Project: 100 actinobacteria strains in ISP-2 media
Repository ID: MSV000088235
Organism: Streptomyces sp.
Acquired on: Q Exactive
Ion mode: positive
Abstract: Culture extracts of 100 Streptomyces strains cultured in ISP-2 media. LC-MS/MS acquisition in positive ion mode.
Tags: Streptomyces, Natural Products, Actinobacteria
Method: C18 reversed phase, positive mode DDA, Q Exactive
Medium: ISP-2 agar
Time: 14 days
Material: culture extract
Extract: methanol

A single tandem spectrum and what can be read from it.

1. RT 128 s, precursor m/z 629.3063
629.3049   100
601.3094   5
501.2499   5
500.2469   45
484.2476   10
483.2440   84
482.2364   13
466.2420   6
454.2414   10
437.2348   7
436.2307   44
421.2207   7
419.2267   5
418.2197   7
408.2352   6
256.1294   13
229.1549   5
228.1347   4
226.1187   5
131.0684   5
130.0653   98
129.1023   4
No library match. Formula candidates: C33H45N2O10+, score 0.12. By mass alone: 130.0653 C9H8N+.
